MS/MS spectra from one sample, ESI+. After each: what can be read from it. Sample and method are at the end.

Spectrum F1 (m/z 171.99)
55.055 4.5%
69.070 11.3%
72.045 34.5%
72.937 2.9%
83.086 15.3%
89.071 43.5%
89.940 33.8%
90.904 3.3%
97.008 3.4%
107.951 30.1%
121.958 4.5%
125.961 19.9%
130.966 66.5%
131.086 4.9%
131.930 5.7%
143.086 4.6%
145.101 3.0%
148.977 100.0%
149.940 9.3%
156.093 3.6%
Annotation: Likely inorganic or metal-containing ion. Eluted at 247 s.

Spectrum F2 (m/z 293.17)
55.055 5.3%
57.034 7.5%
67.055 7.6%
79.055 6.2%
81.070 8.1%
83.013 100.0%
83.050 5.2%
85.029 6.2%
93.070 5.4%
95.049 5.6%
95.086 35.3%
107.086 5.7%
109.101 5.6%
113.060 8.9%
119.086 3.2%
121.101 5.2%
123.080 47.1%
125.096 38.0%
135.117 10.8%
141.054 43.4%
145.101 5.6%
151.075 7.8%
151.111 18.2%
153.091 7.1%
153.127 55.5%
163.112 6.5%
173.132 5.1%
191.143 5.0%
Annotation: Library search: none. Formula: undetermined. Fragments with one fitting formula: 163.112 C11H15O+, 125.096 C8H13O+, 123.080 C8H11O+, 113.060 C6H9O2+, 109.101 C8H13+, 107.086 C8H11+, 95.086 C7H11+, 95.049 C6H7O+, 93.070 C7H9+, 85.029 C4H5O2+, 83.050 C5H7O+, 83.013 C4H3O2+, 81.070 C6H9+, 79.055 C6H7+, 67.055 C5H7+, 57.034 C3H5O+, 55.055 C4H7+. Eluted at 243 s.

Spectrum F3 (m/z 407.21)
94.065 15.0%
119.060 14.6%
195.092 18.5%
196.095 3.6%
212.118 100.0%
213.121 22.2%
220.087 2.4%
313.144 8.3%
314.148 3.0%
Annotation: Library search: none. Formula: undetermined. Fragments with one fitting formula: 119.060 C7H7N2+, 94.065 C6H8N+. Eluted at 251 s.

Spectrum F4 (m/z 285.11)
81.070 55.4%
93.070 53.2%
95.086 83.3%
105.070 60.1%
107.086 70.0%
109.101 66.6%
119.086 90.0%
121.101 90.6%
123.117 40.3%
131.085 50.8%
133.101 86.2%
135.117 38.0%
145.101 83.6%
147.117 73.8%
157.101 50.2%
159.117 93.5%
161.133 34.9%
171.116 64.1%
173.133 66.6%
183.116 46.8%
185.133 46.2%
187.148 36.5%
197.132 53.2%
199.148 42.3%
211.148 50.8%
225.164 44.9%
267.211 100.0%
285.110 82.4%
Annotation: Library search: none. Formula: undetermined. Fragments with one fitting formula: 173.133 C13H17+, 171.116 C13H15+, 161.133 C12H17+, 157.101 C12H13+, 131.085 C10H11+, 119.086 C9H11+, 109.101 C8H13+, 107.086 C8H11+, 105.070 C8H9+, 95.086 C7H11+, 93.070 C7H9+, 81.070 C6H9+. Eluted at 252 s.

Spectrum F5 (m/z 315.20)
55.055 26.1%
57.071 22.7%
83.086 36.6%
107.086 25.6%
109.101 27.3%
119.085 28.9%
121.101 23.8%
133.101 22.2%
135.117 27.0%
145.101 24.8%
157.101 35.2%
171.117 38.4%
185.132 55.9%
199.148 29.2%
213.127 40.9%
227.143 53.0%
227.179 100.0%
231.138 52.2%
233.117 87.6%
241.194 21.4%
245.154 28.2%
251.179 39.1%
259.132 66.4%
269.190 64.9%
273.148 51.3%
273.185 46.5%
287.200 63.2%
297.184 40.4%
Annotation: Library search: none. Formula: undetermined. Fragments with one fitting formula: 109.101 C8H13+, 107.086 C8H11+, 83.086 C6H11+. Eluted at 253 s.

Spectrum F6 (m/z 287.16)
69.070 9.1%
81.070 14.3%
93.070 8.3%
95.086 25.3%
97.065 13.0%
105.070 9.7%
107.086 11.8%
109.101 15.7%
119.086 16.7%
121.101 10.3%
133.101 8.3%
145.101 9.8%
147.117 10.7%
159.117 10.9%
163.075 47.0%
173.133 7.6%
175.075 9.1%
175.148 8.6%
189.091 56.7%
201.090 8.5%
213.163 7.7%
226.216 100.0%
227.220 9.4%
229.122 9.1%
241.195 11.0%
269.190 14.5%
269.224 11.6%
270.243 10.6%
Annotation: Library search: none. Formula: undetermined. Fragments with one fitting formula: 119.086 C9H11+, 109.101 C8H13+, 107.086 C8H11+, 105.070 C8H9+, 97.065 C6H9O+, 95.086 C7H11+, 93.070 C7H9+, 81.070 C6H9+, 69.070 C5H9+. Eluted at 249 s.

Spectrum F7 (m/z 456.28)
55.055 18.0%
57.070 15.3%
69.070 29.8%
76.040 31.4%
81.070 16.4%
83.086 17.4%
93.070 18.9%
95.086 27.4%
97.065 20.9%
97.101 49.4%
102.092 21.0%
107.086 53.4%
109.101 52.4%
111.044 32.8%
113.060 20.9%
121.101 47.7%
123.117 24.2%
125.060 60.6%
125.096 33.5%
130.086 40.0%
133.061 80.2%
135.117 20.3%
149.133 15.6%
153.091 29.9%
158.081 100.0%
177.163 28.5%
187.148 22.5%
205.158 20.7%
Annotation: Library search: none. Formula: undetermined. Fragments with one fitting formula: 158.081 C7H12NO3+, 149.133 C11H17+, 130.086 C6H12NO2+, 125.096 C8H13O+, 125.060 C7H9O2+, 113.060 C6H9O2+, 111.044 C6H7O2+, 109.101 C8H13+, 107.086 C8H11+, 102.092 C5H12NO+, 97.101 C7H13+, 97.065 C6H9O+, 95.086 C7H11+, 93.070 C7H9+, 83.086 C6H11+, 81.070 C6H9+, 76.040 C2H6NO2+, 69.070 C5H9+, 57.070 C4H9+, 55.055 C4H7+. Eluted at 246 s.

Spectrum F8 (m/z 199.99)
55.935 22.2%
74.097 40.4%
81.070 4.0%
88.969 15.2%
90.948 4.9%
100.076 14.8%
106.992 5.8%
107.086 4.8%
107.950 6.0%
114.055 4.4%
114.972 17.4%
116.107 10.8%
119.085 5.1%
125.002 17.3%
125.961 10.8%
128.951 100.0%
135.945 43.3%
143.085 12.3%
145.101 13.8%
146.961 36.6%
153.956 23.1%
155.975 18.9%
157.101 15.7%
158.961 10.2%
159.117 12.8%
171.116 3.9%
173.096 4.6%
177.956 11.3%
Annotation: Probably not a sample metabolite as such: iron adduct ion, FeC4H13O3Cl+. Eluted at 240 s.

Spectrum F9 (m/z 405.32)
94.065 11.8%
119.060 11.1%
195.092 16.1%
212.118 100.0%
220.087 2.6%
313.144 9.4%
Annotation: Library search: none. Formula: undetermined. Fragments with one fitting formula: 119.060 C7H7N2+, 94.065 C6H8N+. Eluted at 252 s.

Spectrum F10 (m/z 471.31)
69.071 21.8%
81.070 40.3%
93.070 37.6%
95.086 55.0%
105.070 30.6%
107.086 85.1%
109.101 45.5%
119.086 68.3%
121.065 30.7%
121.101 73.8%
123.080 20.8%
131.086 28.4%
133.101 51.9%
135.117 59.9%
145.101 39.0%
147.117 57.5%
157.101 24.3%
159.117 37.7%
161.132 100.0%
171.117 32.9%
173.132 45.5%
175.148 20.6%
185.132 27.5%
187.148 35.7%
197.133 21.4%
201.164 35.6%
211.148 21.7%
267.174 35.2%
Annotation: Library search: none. Formula: undetermined. Fragments with one fitting formula: 173.132 C13H17+, 171.117 C13H15+, 161.132 C12H17+, 157.101 C12H13+, 131.086 C10H11+, 123.080 C8H11O+, 121.065 C8H9O+, 119.086 C9H11+, 109.101 C8H13+, 107.086 C8H11+, 105.070 C8H9+, 95.086 C7H11+, 93.070 C7H9+, 81.070 C6H9+, 69.071 C5H9+. Eluted at 250 s.

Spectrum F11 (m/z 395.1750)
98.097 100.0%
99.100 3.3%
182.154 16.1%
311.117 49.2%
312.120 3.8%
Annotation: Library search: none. Formula: undetermined. Fragments with one fitting formula: 98.097 C6H12N+. Eluted at 240 s.

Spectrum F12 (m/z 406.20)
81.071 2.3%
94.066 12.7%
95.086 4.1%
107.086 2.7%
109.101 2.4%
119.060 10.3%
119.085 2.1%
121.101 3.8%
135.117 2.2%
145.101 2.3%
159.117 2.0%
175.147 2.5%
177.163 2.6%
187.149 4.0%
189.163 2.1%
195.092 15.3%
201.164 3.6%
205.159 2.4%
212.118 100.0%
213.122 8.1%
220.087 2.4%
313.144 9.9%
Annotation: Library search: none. Formula: undetermined. Fragments with one fitting formula: 119.060 C7H7N2+, 94.066 C6H8N+. Eluted at 254 s.

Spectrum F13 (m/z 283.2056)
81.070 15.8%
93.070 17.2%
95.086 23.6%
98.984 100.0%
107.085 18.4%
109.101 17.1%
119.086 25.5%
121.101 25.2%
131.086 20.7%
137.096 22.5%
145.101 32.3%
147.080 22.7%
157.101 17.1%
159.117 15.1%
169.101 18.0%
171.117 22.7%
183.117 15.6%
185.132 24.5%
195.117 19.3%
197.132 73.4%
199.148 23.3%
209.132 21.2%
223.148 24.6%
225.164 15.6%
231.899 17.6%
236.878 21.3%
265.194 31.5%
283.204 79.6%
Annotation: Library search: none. Formula: undetermined. Fragments with one fitting formula: 171.117 C13H15+, 169.101 C13H13+, 157.101 C12H13+, 131.086 C10H11+, 119.086 C9H11+, 109.101 C8H13+, 107.085 C8H11+, 95.086 C7H11+, 93.070 C7H9+, 81.070 C6H9+. Eluted at 246 s.

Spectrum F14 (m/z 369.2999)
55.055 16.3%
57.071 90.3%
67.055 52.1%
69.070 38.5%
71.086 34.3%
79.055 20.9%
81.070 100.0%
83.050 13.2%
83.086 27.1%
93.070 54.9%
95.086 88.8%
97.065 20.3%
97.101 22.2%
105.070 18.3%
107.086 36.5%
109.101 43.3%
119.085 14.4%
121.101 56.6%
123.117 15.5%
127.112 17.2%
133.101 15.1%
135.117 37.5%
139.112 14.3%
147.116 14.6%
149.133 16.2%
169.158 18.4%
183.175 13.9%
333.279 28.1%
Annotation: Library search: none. Formula: undetermined. Fragments with one fitting formula: 149.133 C11H17+, 139.112 C9H15O+, 127.112 C8H15O+, 119.085 C9H11+, 109.101 C8H13+, 107.086 C8H11+, 105.070 C8H9+, 97.101 C7H13+, 97.065 C6H9O+, 95.086 C7H11+, 93.070 C7H9+, 83.086 C6H11+, 83.050 C5H7O+, 81.070 C6H9+, 79.055 C6H7+, 71.086 C5H11+, 69.070 C5H9+, 67.055 C5H7+. Eluted at 253 s.

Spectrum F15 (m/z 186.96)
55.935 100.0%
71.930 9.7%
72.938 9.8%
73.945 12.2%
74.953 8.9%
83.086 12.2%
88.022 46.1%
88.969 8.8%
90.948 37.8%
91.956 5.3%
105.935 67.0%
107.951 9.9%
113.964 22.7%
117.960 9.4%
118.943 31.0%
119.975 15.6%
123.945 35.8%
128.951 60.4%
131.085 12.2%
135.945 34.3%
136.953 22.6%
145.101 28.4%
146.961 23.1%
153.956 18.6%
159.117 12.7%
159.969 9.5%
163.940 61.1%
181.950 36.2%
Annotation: Likely inorganic or metal-containing ion. Eluted at 241 s.

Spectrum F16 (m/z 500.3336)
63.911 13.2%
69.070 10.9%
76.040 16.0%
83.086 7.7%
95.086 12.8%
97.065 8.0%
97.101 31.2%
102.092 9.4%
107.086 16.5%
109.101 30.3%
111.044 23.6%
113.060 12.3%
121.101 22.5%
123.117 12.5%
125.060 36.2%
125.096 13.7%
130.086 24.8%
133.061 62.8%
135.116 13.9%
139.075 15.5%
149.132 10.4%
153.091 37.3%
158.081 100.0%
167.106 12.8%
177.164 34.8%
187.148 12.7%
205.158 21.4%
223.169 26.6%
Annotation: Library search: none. Formula: undetermined. Fragments with one fitting formula: 158.081 C7H12NO3+, 149.132 C11H17+, 130.086 C6H12NO2+, 125.096 C8H13O+, 125.060 C7H9O2+, 113.060 C6H9O2+, 111.044 C6H7O2+, 109.101 C8H13+, 107.086 C8H11+, 102.092 C5H12NO+, 97.101 C7H13+, 97.065 C6H9O+, 95.086 C7H11+, 83.086 C6H11+, 76.040 C2H6NO2+, 69.070 C5H9+. Eluted at 245 s.

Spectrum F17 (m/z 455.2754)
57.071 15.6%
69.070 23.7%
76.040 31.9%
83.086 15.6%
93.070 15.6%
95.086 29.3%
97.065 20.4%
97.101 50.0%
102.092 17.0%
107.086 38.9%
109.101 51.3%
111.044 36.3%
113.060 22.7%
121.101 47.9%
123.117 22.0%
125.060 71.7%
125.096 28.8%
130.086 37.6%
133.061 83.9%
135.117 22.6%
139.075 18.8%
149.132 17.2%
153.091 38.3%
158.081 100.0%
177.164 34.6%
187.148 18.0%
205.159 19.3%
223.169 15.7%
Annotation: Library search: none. Formula: undetermined. Fragments with one fitting formula: 158.081 C7H12NO3+, 149.132 C11H17+, 130.086 C6H12NO2+, 125.096 C8H13O+, 125.060 C7H9O2+, 113.060 C6H9O2+, 111.044 C6H7O2+, 109.101 C8H13+, 107.086 C8H11+, 102.092 C5H12NO+, 97.101 C7H13+, 97.065 C6H9O+, 95.086 C7H11+, 93.070 C7H9+, 83.086 C6H11+, 76.040 C2H6NO2+, 69.070 C5H9+, 57.071 C4H9+. Eluted at 245 s.

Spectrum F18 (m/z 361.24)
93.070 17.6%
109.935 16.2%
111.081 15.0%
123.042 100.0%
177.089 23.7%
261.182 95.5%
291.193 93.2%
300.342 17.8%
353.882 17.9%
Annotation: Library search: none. Formula: undetermined. Fragments with one fitting formula: 111.081 C7H11O+, 93.070 C7H9+. Eluted at 247 s.

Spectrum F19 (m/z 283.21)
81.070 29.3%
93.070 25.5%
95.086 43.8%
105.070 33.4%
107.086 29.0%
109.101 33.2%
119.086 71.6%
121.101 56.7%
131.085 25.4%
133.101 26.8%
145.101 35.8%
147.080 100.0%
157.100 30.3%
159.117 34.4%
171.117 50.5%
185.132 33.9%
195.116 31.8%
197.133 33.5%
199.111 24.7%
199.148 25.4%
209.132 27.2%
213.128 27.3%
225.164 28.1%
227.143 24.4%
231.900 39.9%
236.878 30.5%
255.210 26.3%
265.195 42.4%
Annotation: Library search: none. Formula: undetermined. Fragments with one fitting formula: 109.101 C8H13+, 107.086 C8H11+, 95.086 C7H11+, 93.070 C7H9+, 81.070 C6H9+. Eluted at 243 s.

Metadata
Source: Euphorbiaceae
Instrument: Q-Exactive Plus
Preparation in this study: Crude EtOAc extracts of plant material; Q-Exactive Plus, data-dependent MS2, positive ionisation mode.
Sample: setting: New Caledonia; method: Q-Exactive Plus, ddMS2, positive mode; material: plant crude extract; extract: ethyl acetate
Study: New Caledonian Euphorbiaceae part1
Tags: euphorbiaceae, new-caledonia
